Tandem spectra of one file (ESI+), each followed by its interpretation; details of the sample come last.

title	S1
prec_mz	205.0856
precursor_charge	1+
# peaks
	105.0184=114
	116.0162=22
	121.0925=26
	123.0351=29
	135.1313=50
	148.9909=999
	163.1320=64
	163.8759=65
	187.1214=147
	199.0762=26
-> Ion formula probably C12H13O3+. This scan alone may not settle the call. Some main peaks are unassigned, so the spectrum may be mixed. RT = 915 s

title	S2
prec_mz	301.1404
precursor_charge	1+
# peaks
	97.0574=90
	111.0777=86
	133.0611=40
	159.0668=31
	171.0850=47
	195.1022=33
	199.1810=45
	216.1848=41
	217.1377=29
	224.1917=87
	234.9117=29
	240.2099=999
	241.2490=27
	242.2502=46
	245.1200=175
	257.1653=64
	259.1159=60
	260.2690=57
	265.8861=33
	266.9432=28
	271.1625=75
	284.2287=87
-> The ion is C16H22NaO4+. This ion alone may not settle the call. Some main peaks are unassigned, so the spectrum may be mixed. RT = 917 s

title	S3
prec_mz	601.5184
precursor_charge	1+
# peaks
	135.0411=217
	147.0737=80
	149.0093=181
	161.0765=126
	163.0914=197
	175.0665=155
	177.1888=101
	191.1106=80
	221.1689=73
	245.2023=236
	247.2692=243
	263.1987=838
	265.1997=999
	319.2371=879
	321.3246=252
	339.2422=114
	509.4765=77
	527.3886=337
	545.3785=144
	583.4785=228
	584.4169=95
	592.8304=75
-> Ion formula probably C39H69O4+. This scan alone may not settle the call. Some main peaks are unassigned, so the spectrum may be mixed. RT = 920 s

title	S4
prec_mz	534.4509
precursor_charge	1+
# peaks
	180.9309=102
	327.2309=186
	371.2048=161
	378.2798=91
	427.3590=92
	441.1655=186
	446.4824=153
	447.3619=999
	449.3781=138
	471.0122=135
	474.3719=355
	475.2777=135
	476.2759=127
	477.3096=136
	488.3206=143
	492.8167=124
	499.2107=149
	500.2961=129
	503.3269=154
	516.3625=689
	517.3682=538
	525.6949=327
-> Ion formula probably C33H60NO4+. This scan alone may not settle the call. Some main peaks are unassigned, so the spectrum may be mixed. RT = 927 s

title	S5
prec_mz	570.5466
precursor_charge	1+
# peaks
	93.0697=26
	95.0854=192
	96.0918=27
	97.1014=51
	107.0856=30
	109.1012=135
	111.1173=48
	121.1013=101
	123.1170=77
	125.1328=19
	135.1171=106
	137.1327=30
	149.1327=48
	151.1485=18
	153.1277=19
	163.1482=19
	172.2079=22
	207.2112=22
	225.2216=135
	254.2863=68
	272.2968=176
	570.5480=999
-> Fragments with one fitting formula: 163.1482 C12H19+, 153.1277 C10H17O+, 151.1485 C11H19+, 149.1327 C11H17+, 137.1327 C10H17+, 135.1171 C10H15+, 125.1328 C9H17+, 123.1170 C9H15+, 121.1013 C9H13+, 111.1173 C8H15+, 109.1012 C8H13+, 107.0856 C8H11+, 97.1014 C7H13+, 95.0854 C7H11+, 93.0697 C7H9+. RT = 931 s

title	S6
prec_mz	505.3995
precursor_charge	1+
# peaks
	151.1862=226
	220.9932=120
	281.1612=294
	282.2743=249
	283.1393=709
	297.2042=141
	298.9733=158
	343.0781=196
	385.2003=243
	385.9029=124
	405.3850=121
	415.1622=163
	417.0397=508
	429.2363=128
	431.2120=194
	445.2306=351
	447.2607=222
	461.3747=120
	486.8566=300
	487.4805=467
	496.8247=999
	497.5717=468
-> Ion formula probably C30H53N2O4+. This scan alone may not settle the call. Some main peaks are unassigned, so the spectrum may be mixed. RT = 937 s

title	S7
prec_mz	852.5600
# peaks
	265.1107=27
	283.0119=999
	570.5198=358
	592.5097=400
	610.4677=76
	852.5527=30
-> Ion formula probably C48H79NNaO10+. This ion alone may not settle the call. Confidence 0.65. RT = 941 s.
Peaks: 852.5527 = precursor; 592.5097 = C40H66NO2+

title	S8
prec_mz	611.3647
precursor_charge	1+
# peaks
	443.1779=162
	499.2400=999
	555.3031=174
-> Ion formula probably C40H52O3P+. Class: Benzene and substituted derivatives. Confidence 0.66. RT = 941 s.
Peaks: 555.3031 = C36H44O3P+ (C4H8 lost); 499.2400 = C32H36O3P+; 443.1779 = C28H28O3P+
Possible structures for C40H51O3P [M+H]+ (probability): CC(C)(C)c1ccc(OP(Oc2ccc(-c3ccccc3)cc2)Oc2ccc(C(C)(C)C)cc2C(C)(C)C)c(C(C)(C)C)c1 (in silico) 0.10; not listed 0.90

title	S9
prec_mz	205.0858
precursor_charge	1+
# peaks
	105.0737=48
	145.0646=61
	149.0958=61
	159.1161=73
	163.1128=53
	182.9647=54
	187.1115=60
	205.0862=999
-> Ion formula probably C12H13O3+. RT = 948 s

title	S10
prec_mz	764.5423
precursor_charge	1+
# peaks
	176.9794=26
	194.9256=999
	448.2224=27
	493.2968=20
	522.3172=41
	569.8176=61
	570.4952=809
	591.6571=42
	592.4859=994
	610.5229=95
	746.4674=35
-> Ion formula probably C40H79NO10P+. This scan alone may not settle the call. RT = 960 s

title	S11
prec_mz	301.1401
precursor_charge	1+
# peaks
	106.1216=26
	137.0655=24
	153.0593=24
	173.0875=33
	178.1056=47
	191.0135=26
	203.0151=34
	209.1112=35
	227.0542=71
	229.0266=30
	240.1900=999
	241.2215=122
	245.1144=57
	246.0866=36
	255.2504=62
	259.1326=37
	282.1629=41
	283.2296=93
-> The ion is C16H22NaO4+. This ion alone may not settle the call. RT = 966 s

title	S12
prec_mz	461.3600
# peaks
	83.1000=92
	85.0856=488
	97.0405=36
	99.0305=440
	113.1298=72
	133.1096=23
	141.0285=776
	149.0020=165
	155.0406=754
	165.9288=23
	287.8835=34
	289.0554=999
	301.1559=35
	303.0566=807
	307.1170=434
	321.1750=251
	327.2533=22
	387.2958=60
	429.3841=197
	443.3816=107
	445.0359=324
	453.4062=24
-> Ion formula probably C29H49O4+. This scan alone may not settle the call. Some main peaks are unassigned, so the spectrum may be mixed. RT = 970 s

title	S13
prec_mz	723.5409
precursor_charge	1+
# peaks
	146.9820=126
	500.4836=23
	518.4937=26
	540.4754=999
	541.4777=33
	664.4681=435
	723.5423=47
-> A weak lead: SM 34:2;O2, C39H77N2O6P, [M+Na]+. Confidence 0.55. RT = 975 s.
Peaks: 723.5423 = precursor; 664.4681 = C36H68NNaO6P+ (C3H9N lost); 540.4754 = C34H63NNaO2+; 146.9820 = C2H5NaO4P+

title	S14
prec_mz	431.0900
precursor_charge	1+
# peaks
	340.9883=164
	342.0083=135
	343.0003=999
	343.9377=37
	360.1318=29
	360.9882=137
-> Reads as inorganic or metal-containing ion. This scan alone may not settle the call. Confidence 0.77. RT = 976 s

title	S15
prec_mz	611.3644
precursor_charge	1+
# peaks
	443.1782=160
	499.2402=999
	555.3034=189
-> Ion formula probably C40H52O3P+. Class: Benzene and substituted derivatives. Confidence 0.66. RT = 978 s.
Peaks: 555.3034 = C36H44O3P+ (C4H8 lost); 499.2402 = C32H36O3P+; 443.1782 = C28H28O3P+
Possible structures for C40H51O3P [M+H]+ (probability): CC(C)(C)c1ccc(OP(Oc2ccc(-c3ccccc3)cc2)Oc2ccc(C(C)(C)C)cc2C(C)(C)C)c(C(C)(C)C)c1 (in silico) 0.10; not listed 0.90

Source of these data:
Organism: Homo sapiens
Mass spectrometer: LTQ Velos ETD
Preparation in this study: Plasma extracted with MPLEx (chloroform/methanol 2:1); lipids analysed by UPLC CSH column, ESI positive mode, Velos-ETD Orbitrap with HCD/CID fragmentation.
Method: LC-MS/MS lipidomics, positive mode
Material: blood plasma
Clinical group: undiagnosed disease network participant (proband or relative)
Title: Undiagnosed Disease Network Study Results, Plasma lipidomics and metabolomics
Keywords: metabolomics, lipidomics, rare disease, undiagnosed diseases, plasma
